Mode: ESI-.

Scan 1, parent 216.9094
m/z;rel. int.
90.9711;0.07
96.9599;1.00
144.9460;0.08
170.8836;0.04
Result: Reads as inorganic or metal-containing ion. (p = 0.80). Elutes at 1.7 min. Energy setting: 40.

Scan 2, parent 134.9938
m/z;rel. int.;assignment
60.9926;0.11;CHO3- (C2H2O3 lost)
63.0053;0.26;
75.0083;0.07;
87.0627;0.05;
111.9115;0.05;
116.9832;1.00;C3HO5- (H2O lost)
Result: Ion formula probably C3H3O6-. (p = 0.51). Elutes at 1.7 min. Energy setting: 40.

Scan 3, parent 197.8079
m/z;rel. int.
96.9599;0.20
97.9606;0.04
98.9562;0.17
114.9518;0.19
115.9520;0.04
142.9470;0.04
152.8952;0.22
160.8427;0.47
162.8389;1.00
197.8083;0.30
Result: Reads as inorganic or metal-containing ion. (p = 0.80). Elutes at 1.7 min. Energy setting: 40.

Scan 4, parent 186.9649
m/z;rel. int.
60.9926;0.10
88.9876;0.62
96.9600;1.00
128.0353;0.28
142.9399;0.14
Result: Neutral losses: H3PO4 to 88.9876. Elutes at 1.8 min. Energy setting: 40.

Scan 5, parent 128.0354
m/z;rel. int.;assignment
82.0295;0.02;C4H4NO- (CH2O2 lost)
84.0447;0.01;C4H6NO- (CO2 lost)
128.0353;1.00;precursor
Result: Ion formula C5H6NO3-; adduct and structure open. Likely class: Carboxylic acids and derivatives. (p = 1.00). Elutes at 1.8 min. Energy setting: 40.

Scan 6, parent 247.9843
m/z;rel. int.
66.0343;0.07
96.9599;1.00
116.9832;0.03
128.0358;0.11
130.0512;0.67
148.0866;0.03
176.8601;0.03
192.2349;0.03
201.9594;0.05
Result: Reads as inorganic or metal-containing ion. (p = 0.80). Elutes at 1.9 min. Energy setting: 40.

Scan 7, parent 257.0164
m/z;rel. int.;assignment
60.9924;0.03;
88.9877;0.15;C2HO4-
96.0205;0.10;C3H2N3O-
124.0156;0.43;C4H2N3O2-
128.0353;0.07;
167.0212;1.00;C5H3N4O3- (C2H2O4 lost)
183.9932;0.04;
219.8451;0.10;
221.8430;0.19;
Result: Ion formula probably C7H5N4O7-. (p = 0.58). Elutes at 1.9 min. Energy setting: 40.

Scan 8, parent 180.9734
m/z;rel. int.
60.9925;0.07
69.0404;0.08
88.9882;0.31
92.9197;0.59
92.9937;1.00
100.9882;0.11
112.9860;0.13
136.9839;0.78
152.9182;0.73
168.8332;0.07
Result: Reads as inorganic or metal-containing ion. (p = 0.80). Elutes at 1.9 min. Energy setting: 40.

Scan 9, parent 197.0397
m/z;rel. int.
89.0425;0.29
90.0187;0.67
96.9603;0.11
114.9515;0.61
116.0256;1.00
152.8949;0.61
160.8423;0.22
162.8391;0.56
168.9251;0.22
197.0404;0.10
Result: Reads as inorganic or metal-containing ion. (p = 0.80) The spectrum may be mixed. Elutes at 1.9 min. Energy setting: 40.

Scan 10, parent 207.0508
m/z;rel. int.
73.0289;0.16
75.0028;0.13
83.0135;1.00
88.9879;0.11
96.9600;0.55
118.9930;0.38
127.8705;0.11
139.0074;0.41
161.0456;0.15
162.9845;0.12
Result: Ion formula C7H11O7-; adduct and structure open. This scan alone may not settle the call. Some main peaks are unassigned, so the spectrum may be mixed. Elutes at 2.0 min. Energy setting: 40.

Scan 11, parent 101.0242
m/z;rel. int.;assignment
57.0338;0.49;C3H5O- (CO2 lost)
72.9927;1.00;C2HO3- (C2H4 lost)
73.9961;0.07;
101.0243;0.07;precursor
Result: Ion formula probably C4H5O3-. (p = 0.67) The spectrum may be mixed. Elutes at 2.0 min. Energy setting: 40.

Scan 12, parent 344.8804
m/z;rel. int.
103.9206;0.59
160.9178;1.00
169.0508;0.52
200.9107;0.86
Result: Reads as inorganic or metal-containing ion. (p = 0.65). Elutes at 2.0 min. Energy setting: 40.

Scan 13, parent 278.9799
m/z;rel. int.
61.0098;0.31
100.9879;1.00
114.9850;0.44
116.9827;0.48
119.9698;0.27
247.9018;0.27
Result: Reads as inorganic or metal-containing ion. (p = 0.80). Elutes at 2.1 min. Energy setting: 40.

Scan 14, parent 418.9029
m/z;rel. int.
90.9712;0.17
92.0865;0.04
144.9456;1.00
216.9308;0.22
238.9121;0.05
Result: Reads as inorganic or metal-containing ion. (p = 0.80). Elutes at 2.1 min. Energy setting: 40.

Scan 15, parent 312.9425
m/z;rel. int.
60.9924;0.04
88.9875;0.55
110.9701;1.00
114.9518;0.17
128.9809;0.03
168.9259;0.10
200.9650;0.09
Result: Reads as inorganic or metal-containing ion. (p = 0.80). Elutes at 2.1 min. Energy setting: 40.

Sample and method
Source: Canis lupus familiaris
Instrument: Thermo Q Exactive Orbitrap
Study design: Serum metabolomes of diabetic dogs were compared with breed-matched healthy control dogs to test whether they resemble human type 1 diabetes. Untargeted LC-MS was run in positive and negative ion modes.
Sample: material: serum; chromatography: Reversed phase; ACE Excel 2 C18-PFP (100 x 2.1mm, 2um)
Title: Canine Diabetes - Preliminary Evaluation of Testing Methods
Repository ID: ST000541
